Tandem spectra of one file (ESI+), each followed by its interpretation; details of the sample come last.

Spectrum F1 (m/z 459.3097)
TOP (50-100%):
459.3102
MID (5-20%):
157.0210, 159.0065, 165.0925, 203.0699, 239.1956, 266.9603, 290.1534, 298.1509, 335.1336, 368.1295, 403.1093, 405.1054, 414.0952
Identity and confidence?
Best ion formula, uncertain: C26H44NaO5+. Another ion of the same compound would help confirm this. Elutes at 5.5 min.

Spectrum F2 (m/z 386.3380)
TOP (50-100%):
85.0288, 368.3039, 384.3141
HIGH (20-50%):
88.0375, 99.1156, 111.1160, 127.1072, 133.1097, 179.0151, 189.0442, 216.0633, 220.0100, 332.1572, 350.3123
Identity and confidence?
Low-mass fragments fit 85.0288 C4H5O2+. No formula scored well. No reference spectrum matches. Elutes at 5.9 min.

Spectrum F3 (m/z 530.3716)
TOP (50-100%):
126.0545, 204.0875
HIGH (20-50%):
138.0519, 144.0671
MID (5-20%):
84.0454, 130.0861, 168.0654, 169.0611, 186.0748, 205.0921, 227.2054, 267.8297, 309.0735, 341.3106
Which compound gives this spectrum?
Low-mass fragments fit 169.0611 C7H9N2O3+. No formula scored well. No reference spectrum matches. Elutes at 6.2 min.

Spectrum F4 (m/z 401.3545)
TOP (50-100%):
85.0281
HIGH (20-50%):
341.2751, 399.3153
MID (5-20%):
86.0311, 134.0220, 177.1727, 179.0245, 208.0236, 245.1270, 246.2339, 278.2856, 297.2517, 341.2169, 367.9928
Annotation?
Low-mass fragments fit 85.0281 C4H5O2+. No formula scored well. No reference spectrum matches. Elutes at 6.3 min.

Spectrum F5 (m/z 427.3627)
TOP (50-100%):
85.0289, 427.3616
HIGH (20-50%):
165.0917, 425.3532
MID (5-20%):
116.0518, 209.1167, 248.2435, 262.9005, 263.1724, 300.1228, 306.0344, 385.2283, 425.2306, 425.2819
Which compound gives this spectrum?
Low-mass fragments fit 165.0917 C10H13O2+, 85.0289 C4H5O2+. No formula scored well. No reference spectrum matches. Elutes at 6.5 min.

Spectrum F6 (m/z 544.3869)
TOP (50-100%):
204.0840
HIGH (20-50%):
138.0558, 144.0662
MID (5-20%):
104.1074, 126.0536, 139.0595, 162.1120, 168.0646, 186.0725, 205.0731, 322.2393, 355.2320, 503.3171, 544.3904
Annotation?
Best ion formula, uncertain: C29H54NO8+. This scan alone may not settle the call. Some main peaks are unassigned, so the spectrum may be mixed. Elutes at 6.5 min.

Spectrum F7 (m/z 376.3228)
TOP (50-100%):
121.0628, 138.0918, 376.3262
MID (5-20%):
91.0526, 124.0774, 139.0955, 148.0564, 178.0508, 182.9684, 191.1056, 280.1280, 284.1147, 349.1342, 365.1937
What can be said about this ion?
Low-mass fragments fit 138.0918 C8H12NO+. No formula scored well. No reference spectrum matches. Elutes at 7.2 min.

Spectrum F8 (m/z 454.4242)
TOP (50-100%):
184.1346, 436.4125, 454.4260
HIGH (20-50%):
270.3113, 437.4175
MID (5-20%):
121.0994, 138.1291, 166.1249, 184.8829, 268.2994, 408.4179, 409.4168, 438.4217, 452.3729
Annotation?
Neutral losses: H2O to 436.4125, CH2O2 to 408.4179. Composition C28H56NO3+; not identified further. This scan alone may not settle the call. Elutes at 8.3 min.

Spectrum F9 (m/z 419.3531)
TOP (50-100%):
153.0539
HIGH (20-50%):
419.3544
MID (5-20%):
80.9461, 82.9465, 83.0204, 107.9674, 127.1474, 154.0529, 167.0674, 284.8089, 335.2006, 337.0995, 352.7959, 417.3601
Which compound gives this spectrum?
Best ion formula, uncertain: C27H47O3+. Confidence 0.80. Elutes at 8.9 min.

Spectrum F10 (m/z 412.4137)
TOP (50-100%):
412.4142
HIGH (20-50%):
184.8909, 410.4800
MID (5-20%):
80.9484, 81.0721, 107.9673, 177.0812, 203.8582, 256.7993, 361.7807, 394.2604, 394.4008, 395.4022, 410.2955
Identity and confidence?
Best ion formula, uncertain: C26H54NO2+. This scan alone may not settle the call. Some main peaks are unassigned, so the spectrum may be mixed. Elutes at 9.1 min.

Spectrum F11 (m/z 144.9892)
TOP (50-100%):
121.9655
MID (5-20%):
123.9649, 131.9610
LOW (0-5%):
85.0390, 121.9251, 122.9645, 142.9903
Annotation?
Reads as inorganic or metal-containing ion. Confidence 0.80. Elutes at 10.5 min.

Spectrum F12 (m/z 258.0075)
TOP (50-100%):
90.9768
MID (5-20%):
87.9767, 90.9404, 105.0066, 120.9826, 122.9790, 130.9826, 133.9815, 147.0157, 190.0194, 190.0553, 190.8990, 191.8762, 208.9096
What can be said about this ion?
Reads as inorganic or metal-containing ion. This scan alone may not settle the call. Confidence 0.74. Elutes at 10.5 min.

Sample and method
Organism or sample type: Homo sapiens
Acquired on: impact
Extract: ethanol-water (9:1)
Clinical group: healthy
Material: feces
Method: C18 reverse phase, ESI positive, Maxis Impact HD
Time: day 18
Dataset: Malawi Legume Study
